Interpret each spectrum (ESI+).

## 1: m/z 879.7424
81.071[2861] C6H9+
83.086[2522] C6H11+
95.086[3879] C7H11+
109.102[2615] C8H13+
577.520[2639]
578.523[4255]
579.532[2458]
580.538[3545]
606.554[4084]
879.742[10000] C55H100NaO6+ precursor
Best ion formula, uncertain: C55H100NaO6+. Likely class: Glycerolipids. A better scan would help confirm this. The spectrum may be mixed. Observed at 1590 s. Collision energy 27.5.

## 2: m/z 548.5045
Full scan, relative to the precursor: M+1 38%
80.949[869]
90.977[856]
107.050[9087] C7H7O+
149.060[10000] C9H9O2+
163.112[1381] C11H15O+
167.070[2632] C9H11O3+
216.923[1901]
218.920[1323]
226.951[1293]
227.128[1005]
Likely Irganox 1076, CCCCCCCCCCCCCCCCCCOC(=O)CCc1cc(C(C)(C)C)c(O)c(C(C)(C)C)c1 or a close isomer (C35H62O3, [M+NH4]+). Observed at 1591 s. Collision energy 27.5.
Ranked candidates for C35H62O3 [M+NH4]+: Irganox 1076, CCCCCCCCCCCCCCCCCCOC(=O)CCc1cc(C(C)(C)C)c(O)c(C(C)(C)C)c1, p=82%; not listed, p=18%

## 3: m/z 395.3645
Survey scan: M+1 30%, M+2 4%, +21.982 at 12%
57.071[166]
89.060[393]
133.086[257]
163.148[173]
180.175[230]
195.123[255]
196.126[184]
197.202[3643] C12H25N2+
377.353[5786] C24H45N2O+ (H2O lost)
395.364[10000] C24H47N2O2+ precursor
Best ion formula, uncertain: C24H47N2O2+. Observed at 1596 s. Collision energy 27.5.
Ranked candidates for C24H46N2O2 [M+H]+: 1,14-diazacyclohexacosane-2,15-dione, O=C1CCCCCCCCCCCNC(=O)CCCCCCCCCCCN1, p=35%; not listed, p=65%

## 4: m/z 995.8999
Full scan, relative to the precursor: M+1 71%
71.086[371] C5H11+
81.071[382] C6H9+
95.086[466] C7H11+
605.551[712] C37H74NaO4+
627.533[964]
689.645[649] C43H86NaO4+
691.660[641] C43H88NaO4+
711.626[956]
713.642[803]
995.898[10000] C63H120NaO6+ precursor
The ion is C63H120NaO6+. Another ion of the same compound would help confirm this. Observed at 1598 s. Collision energy 27.5.

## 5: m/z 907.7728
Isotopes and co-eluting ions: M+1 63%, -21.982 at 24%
81.071[1454] C6H9+
95.086[1815] C7H11+
97.102[1205] C7H13+
109.102[1274] C8H13+
603.535[2450] C37H72NaO4+
605.550[1200] C37H74NaO4+
606.554[2164]
608.569[1198]
625.517[3601]
907.772[10000] C57H104NaO6+ precursor
The ion is C57H104NaO6+. Likely class: Glycerolipids. Observed at 1590 s. Collision energy 27.5.

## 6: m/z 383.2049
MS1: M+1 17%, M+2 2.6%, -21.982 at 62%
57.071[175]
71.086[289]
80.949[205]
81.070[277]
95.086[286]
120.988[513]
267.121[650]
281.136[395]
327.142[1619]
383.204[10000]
The ion is C18H32NaO7+. Observed at 1604 s. Collision energy 27.5.

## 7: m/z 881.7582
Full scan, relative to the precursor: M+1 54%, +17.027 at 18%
71.086[788] C5H11+
81.071[773] C6H9+
83.086[759] C6H11+
95.086[1064] C7H11+
577.520[1908]
580.539[989]
599.502[2207] C37H68NaO4+
603.535[1209] C37H72NaO4+
625.517[1473]
881.757[10000] C55H102NaO6+ precursor
C55H102NaO6+; most likely C55H102O6 as [M+Na]+. No structure assigned. A better scan would help confirm this. Observed at 1598 s. Collision energy 27.5.

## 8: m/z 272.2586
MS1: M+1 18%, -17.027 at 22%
57.071[379] C4H9+
58.066[615] C3H8N+
71.086[243] C5H11+
85.102[168] C6H13+
90.056[339] C3H8NO2+
96.965[157]
104.071[1740] C4H10NO2+
135.003[112]
136.006[140]
272.259[10000] C16H34NO2+ precursor
Likely 2-(Dodecyldimethylammonio)acetate, CCCCCCCCCCCC[N+](C)(C)CC(=O)[O-] or a close isomer (C16H33NO2, [M+H]+). Observed at 1591 s. Collision energy 27.5.
Ranked candidates for C16H33NO2 [M+H]+: 2-(Dodecyldimethylammonio)acetate, CCCCCCCCCCCC[N+](C)(C)CC(=O)[O-], p=70%; not listed, p=30%

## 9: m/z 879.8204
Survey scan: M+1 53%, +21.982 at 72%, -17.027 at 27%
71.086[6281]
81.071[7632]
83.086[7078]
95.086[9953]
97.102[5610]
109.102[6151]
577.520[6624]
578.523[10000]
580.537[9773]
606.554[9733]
Small ions: 109.102 C8H13+, 97.102 C7H13+, 95.086 C7H11+, 83.086 C6H11+, 81.071 C6H9+, 71.086 C5H11+. No confident formula. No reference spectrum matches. Observed at 1604 s. Collision energy 27.5.

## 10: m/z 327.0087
57.071[542] C4H9+
98.985[10000]
127.112[274]
153.070[741]
159.042[2693]
174.992[1374]
229.101[264]
233.036[1142]
235.050[290]
251.047[432]
Best ion formula, uncertain: C9H19Cl3O4P+. The spectrum may be mixed. Observed at 1600 s. Collision energy 27.5.
Ranked candidates for C9H18Cl3O4P [M+H]+: Tris(1-chloro-2-propyl)phosphate, CC(CCl)OP(=O)(OC(C)CCl)OC(C)CCl, p=30%; Tris(2-chloropropyl) phosphate, CC(Cl)COP(=O)(OCC(C)Cl)OCC(C)Cl, p=4%; not listed, p=66%

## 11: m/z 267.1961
80.949[2581]
95.086[2015] C7H11+
98.985[10000]
133.101[1744] C10H13+
159.042[3125]
189.164[1818] C14H21+ (C2H6O3 lost)
213.164[1941] C16H21+ (3 H2O lost)
221.190[1729] C15H25O+ (CH2O2 lost)
231.175[2681] C16H23O+ (2 H2O lost)
249.185[3760] C16H25O2+ (H2O lost)
The ion is C16H27O3+. The spectrum may be mixed. Observed at 1602 s. Collision energy 27.5.

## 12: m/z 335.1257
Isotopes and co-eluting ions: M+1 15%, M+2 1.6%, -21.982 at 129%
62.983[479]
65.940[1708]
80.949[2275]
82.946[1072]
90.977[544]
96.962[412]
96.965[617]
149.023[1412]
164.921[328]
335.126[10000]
The ion is C19H20NaO4+. Another ion of the same compound would help confirm this. Observed at 1609 s. Collision energy 27.5.

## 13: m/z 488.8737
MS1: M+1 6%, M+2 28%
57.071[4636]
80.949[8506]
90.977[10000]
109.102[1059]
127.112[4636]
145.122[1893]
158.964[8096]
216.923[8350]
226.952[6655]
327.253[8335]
Probably not a sample metabolite as such: salt cluster ion, C6O6ClF9Na5+. Observed at 1602 s. Collision energy 27.5.

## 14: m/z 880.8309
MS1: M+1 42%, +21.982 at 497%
71.086[4193] C5H11+
81.071[3131] C6H9+
83.086[3397] C6H11+
85.102[2873] C6H13+
95.086[5068] C7H11+
97.102[2764] C7H13+
109.102[3485] C8H13+
262.253[3513] C18H32N+
579.535[10000]
607.565[5893]
The ion is C55H110NO6+. Likely class: Glycerolipids. Observed at 1597 s. Collision energy 27.5.

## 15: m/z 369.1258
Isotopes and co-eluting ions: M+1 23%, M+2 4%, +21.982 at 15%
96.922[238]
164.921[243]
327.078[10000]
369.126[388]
[M+H]+ of C21H21O4P; best candidate, uncertain: 2-Isopropylphenyl diphenyl phosphate, CC(C)c1ccccc1OP(=O)(Oc1ccccc1)Oc1ccccc1. Observed at 1599 s. Collision energy 27.5.

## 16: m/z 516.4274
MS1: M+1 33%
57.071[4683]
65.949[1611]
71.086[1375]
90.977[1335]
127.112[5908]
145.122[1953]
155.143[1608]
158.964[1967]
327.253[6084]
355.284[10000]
The ion is C29H58NO6+. Observed at 1599 s. Collision energy 27.5.

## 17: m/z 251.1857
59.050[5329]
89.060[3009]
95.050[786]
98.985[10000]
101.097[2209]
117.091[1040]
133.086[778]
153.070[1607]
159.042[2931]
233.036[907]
C12H27O5+; most likely C12H26O5 as [M+H]+. No structure assigned. The spectrum may be mixed. Observed at 1606 s. Collision energy 27.5.

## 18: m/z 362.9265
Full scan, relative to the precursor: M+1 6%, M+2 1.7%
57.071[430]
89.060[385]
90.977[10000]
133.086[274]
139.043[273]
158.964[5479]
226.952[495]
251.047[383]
Probably not a sample metabolite as such: salt cluster ion, C5H5O10Na6+. Observed at 1590 s. Collision energy 27.5.

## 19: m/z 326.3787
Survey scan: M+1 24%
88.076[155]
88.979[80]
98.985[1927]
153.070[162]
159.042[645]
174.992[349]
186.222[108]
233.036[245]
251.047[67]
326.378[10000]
Best ion formula, uncertain: C22H48N+. Observed at 1593 s. Collision energy 27.5.

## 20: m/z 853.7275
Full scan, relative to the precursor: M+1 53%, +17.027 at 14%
71.086[2659] C5H11+
81.071[2274] C6H9+
83.086[2007] C6H11+
85.102[1947] C6H13+
95.086[3381] C7H11+
109.102[1926] C8H13+
552.508[2898]
579.534[2585] C35H72NaO4+
580.538[5039]
853.726[10000] C53H98NaO6+ precursor
Best ion formula, uncertain: C53H98NaO6+. Observed at 1601 s. Collision energy 27.5.

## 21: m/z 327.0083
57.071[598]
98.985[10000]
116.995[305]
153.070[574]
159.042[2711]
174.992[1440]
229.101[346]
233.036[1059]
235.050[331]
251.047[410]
Best ion formula, uncertain: C9H19Cl3O4P+. The spectrum may be mixed. Observed at 1589 s. Collision energy 27.5.

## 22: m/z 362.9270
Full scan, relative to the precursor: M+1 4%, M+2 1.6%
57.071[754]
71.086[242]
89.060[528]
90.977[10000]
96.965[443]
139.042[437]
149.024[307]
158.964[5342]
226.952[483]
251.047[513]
Probably not a sample metabolite as such: salt cluster ion, C5H5O10Na6+. Observed at 1601 s. Collision energy 27.5.

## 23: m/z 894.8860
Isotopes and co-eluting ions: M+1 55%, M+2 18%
71.086[10000] C5H11+
81.071[1466] C6H9+
85.102[8208] C6H13+
95.086[2091] C7H11+
99.117[1826] C7H15+
262.253[3926] C18H32N+
264.269[9932] C18H34N+
607.566[1858]
612.609[1890]
621.621[2283] C41H81O3+
Best ion formula, uncertain: C57H116NO5+. This spectrum alone may not be enough to confirm it. Observed at 1591 s. Collision energy 27.5.

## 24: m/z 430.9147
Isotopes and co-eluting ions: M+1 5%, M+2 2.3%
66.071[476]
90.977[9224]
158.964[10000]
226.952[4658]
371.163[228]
Probably not a sample metabolite as such: salt cluster ion, C6H6O12Na7+. Observed at 1598 s. Collision energy 27.5.

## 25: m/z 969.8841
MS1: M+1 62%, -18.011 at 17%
71.086[525] C5H11+
95.086[637] C7H11+
551.504[512]
573.487[754] C35H66NaO4+
601.518[645] C37H70NaO4+
663.629[687]
685.611[597] C43H82NaO4+
691.660[1005] C43H88NaO4+
713.642[1343]
969.883[10000] C61H118NaO6+ precursor
The ion is C61H118NaO6+. Observed at 1599 s. Collision energy 27.5.

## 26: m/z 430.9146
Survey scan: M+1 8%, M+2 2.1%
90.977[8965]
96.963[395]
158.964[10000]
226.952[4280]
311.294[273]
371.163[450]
Probably not a sample metabolite as such: salt cluster ion, C6H6O12Na7+. Observed at 1609 s. Collision energy 27.5.

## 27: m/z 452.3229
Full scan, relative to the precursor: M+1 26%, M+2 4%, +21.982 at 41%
89.060[10000] C4H9O2+
107.071[1653] C4H11O3+
133.086[4409] C6H13O3+
145.122[5547] C8H17O2+ (*CCOCCOCCCC)
149.118[1459] C7H17O3+
155.070[6147] C8H11O3+
163.133[8442] C8H19O3+ (*OCCOCCOCCCC)
217.107[1915] C10H17O5+
239.149[1667] C10H23O6+
317.196[2393]
[M+NH4]+ of C22H42O8, probably Bis[2-(2-butoxyethoxy)ethyl] hexandioate, CCCCOCCOCCOC(=O)CCCCC(=O)OCCOCCOCCCC. Observed at 1599 s. Collision energy 27.5.
Ranked candidates for C22H42O8 [M+NH4]+: Bis[2-(2-butoxyethoxy)ethyl] hexandioate, CCCCOCCOCCOC(=O)CCCCC(=O)OCCOCCOCCCC, p=72%; not listed, p=28%

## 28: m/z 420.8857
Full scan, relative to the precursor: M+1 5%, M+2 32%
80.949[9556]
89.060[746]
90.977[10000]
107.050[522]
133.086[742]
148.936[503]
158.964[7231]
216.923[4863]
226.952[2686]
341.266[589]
Likely inorganic or metal-containing ion. Observed at 1607 s. Collision energy 27.5.

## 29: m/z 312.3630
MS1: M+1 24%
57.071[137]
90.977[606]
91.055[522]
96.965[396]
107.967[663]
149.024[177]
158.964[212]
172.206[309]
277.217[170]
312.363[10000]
Best ion formula, uncertain: C21H46N+. This spectrum alone may not be enough to confirm it. Observed at 1605 s. Collision energy 27.5.

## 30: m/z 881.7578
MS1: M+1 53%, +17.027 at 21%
71.086[709] C5H11+
81.071[790] C6H9+
95.086[1176] C7H11+
109.102[781] C8H13+
577.519[1909] C35H70NaO4+
580.538[1033]
599.501[2053]
603.535[1004] C37H72NaO4+
625.517[1450]
881.757[10000] C55H102NaO6+ precursor
The ion is C55H102NaO6+. Likely class: Glycerolipids. Observed at 1609 s. Collision energy 27.5.

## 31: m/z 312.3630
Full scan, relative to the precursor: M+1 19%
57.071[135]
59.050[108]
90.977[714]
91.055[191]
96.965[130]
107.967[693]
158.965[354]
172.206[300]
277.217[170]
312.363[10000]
Best ion formula, uncertain: C21H46N+. This spectrum alone may not be enough to confirm it. Observed at 1594 s. Collision energy 27.5.

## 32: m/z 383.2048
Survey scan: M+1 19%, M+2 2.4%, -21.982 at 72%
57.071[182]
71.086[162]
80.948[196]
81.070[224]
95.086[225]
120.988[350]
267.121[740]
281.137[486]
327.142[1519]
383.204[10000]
The ion is C18H32NaO7+. Observed at 1592 s. Collision energy 27.5.

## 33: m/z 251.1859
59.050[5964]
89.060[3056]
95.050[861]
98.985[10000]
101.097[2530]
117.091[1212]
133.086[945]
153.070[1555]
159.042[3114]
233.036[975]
C12H27O5+; most likely C12H26O5 as [M+H]+. No structure assigned. The spectrum may be mixed. Observed at 1596 s. Collision energy 27.5.

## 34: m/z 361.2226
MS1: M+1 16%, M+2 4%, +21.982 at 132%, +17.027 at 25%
57.071[365]
82.946[214]
96.965[536]
129.018[10000] C5H5O4+
157.013[734] C6H5O5+
185.081[4456] C9H13O4+
189.076[319]
245.139[607] C12H21O5+ (*C(O)(CC(=O)OCCCC)C(=O)OCCCC)
[M+H]+ of C18H32O7, probably Tributyl citrate, CCCCOC(=O)CC(O)(CC(=O)OCCCC)C(=O)OCCCC. Observed at 1607 s. Collision energy 27.5.
Ranked candidates for C18H32O7 [M+H]+: Tributyl citrate, CCCCOC(=O)CC(O)(CC(=O)OCCCC)C(=O)OCCCC, p=83%; tris(2-methylpropyl) 2-hydroxypropane-1,2,3-tricarboxylate, CC(C)COC(=O)CC(O)(CC(=O)OCC(C)C)C(=O)OCC(C)C, p=5%; not listed, p=12%

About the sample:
Species: Homo sapiens
Mass spectrometer: Thermo Q Exactive Orbitrap
Study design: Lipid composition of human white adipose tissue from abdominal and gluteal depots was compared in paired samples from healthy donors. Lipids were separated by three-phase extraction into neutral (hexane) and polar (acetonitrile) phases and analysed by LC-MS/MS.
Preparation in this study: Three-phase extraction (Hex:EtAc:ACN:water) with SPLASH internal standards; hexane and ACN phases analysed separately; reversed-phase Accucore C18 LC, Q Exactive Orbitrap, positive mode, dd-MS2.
Sample: extract: hexane phase (neutral lipids); material: adipose tissue; clinical group: healthy; chromatography: Reversed phase; Thermo Accucore C18 (150 x 2.1mm,2.6um)
Title: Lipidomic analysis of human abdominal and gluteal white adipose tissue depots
